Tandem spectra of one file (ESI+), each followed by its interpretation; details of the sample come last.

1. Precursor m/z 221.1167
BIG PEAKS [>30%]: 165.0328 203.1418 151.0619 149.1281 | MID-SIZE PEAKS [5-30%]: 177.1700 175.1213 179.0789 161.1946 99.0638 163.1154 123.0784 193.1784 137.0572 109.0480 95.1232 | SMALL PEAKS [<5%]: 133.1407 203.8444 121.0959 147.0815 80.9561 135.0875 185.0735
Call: Composition C13H17O3+; not identified further. This scan alone may not settle the call. Some main peaks are unassigned, so the spectrum may be mixed. RT = 747 s

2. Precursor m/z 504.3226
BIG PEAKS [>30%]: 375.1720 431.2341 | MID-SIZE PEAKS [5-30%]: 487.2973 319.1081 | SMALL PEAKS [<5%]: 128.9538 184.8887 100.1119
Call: Best ion formula, uncertain: C29H47NO4P+. Estimated probability 0.59. RT = 737 s.
Chance of each structure for C29H43O4P [M+NH4]+: CC(C)(C)c1cc2c(c(C(C)(C)C)c1)OP(=O)(O)Oc1c(cc(C(C)(C)C)cc1C(C)(C)C)C2 (0.47); not listed (0.53)
Annotated peaks: 375.1720 = C21H28O4P+ (C8H19N lost); 431.2341 = C25H36O4P+ (C4H11N lost); 487.2973 = C29H44O4P+ (NH3 lost)

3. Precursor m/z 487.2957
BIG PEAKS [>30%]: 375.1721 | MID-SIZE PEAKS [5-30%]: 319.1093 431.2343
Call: Tentatively CC(C)(C)c1cc2c(c(C(C)(C)C)c1)OP(=O)(O)Oc1c(cc(C(C)(C)C)cc1C(C)(C)C)C2 (C29H43O4P, [M+H]+). Estimated probability 0.54. RT = 744 s.
Chance of each structure for C29H43O4P [M+H]+: CC(C)(C)c1cc2c(c(C(C)(C)C)c1)OP(=O)(O)Oc1c(cc(C(C)(C)C)cc1C(C)(C)C)C2 (0.54); CC(C)(C)c1ccc2c(C(C)(C)C)c1Cc1c(C(C)(C)C)ccc(c1C(C)(C)C)OP(=O)(O)O2 (0.04); COP1(=O)Oc2c(cc(C(C)(C)C)cc2C(C)(C)C)-c2cc(C(C)(C)C)cc(C(C)(C)C)c2O1 (0.04); CC(C)(C)c1cc2c(c(C(C)(C)C)c1)Cc1c(cc(C(C)(C)C)cc1C(C)(C)C)OP(=O)(O)O2 (0.04); not listed (0.34)
Annotated peaks: 319.1093 = C17H20O4P+ (C12H24 lost); 375.1721 = C21H28O4P+ (C8H16 lost); 431.2343 = C25H36O4P+ (C4H8 lost)

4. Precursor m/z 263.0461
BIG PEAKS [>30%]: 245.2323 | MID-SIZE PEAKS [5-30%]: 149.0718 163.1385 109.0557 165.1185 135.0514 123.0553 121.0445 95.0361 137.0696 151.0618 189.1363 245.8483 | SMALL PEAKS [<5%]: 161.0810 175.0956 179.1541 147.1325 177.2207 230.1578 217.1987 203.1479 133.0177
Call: By mass alone: 151.0618 C6H7N4O+, 123.0553 C6H7N2O+. RT = 777 s

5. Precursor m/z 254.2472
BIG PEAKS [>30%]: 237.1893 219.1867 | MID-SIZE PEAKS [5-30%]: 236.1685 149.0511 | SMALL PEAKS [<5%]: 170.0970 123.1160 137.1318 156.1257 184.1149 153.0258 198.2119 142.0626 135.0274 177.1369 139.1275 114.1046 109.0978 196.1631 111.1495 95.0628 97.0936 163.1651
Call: Composition C16H32NO+; not identified further. This scan alone may not settle the call. Some main peaks are unassigned, so the spectrum may be mixed. RT = 757 s

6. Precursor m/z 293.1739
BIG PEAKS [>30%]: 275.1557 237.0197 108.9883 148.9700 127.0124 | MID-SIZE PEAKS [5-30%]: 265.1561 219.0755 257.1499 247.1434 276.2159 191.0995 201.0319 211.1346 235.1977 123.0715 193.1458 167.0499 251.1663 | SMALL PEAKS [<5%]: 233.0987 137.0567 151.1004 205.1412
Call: Best ion formula, uncertain: C17H25O4+. This scan alone may not settle the call. Some main peaks are unassigned, so the spectrum may be mixed. RT = 771 s

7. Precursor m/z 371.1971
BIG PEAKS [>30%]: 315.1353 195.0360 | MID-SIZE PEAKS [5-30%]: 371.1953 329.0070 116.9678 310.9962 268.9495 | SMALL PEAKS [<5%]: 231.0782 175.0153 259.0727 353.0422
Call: Losses from the precursor: C4H8 to 315.1353. Tentative formulas, best first: C19H32O5P+ (score 0.31, explains 62%). RT = 740 s

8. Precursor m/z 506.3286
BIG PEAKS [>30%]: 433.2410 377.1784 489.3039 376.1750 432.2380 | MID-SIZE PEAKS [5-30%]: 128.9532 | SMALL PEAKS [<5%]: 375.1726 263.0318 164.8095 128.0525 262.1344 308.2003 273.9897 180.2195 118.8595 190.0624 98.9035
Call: Losses from the precursor: NH3 to 489.3039. Tentative formulas, best first: C23H49NNaO9+ (score 0.10, explains 52%). RT = 765 s

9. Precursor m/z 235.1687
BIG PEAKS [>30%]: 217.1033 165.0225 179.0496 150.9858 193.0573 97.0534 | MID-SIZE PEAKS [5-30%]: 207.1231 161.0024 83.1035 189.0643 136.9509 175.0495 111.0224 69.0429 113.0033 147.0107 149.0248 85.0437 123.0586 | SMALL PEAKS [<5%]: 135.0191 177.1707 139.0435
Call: Composition C15H23O2+; not identified further. This scan alone may not settle the call. Some main peaks are unassigned, so the spectrum may be mixed. RT = 770 s

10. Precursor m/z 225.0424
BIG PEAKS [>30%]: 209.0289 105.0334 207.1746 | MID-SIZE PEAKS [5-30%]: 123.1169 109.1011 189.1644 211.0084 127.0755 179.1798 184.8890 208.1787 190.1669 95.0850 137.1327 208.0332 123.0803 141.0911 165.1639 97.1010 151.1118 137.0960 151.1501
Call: By mass alone: 127.0755 C7H11O2+. RT = 745 s

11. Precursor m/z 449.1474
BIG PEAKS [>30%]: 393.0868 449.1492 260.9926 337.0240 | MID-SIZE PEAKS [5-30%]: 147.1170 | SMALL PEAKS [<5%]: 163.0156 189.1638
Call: Losses from the precursor: C4H8 to 393.0868. Tentative formulas, best first: C20H25N4O6S+ (score 0.68, explains 95%). If right, neutral C20H24N4O6S, [M+H]+. Assuming C20H25N4O6S+: main product ions: 393.0868 C16H17N4O6S+, 337.0240 C12H9N4O6S+, 260.9926 C6H5N4O6S+, 147.1170 C11H15+. RT = 743 s

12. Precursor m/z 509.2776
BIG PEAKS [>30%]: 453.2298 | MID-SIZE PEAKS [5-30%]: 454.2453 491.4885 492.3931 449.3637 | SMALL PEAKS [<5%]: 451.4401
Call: Composition C29H43NaO4P+; not identified further. Another ion of the same compound would help confirm this. RT = 753 s

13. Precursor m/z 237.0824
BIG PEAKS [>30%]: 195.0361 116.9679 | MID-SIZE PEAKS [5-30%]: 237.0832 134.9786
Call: Probably not a sample metabolite as such: calcium adduct ion, CaC8H21O3S+. Estimated probability 0.93. RT = 753 s

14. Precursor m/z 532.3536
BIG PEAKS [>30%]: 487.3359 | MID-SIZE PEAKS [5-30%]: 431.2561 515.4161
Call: Tentative formulas, best first: C38H46NO+ (score 0.10, explains 50%). RT = 765 s

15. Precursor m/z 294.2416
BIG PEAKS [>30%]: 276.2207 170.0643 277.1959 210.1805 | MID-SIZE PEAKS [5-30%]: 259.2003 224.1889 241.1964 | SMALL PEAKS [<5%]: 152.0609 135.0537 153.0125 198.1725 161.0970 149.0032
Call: Composition C18H32NO2+; not identified further. This scan alone may not settle the call. Some main peaks are unassigned, so the spectrum may be mixed. RT = 761 s

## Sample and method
Species: Homo sapiens
Instrument: LTQ Orbitrap Velos
Study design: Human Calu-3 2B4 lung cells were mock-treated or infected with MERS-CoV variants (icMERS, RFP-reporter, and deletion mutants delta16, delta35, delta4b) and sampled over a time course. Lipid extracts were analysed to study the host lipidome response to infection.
Method: lipidomics, positive mode
Material: Calu-3 2B4 cells
Treatment: mock infection
Time: 24 hours
Study: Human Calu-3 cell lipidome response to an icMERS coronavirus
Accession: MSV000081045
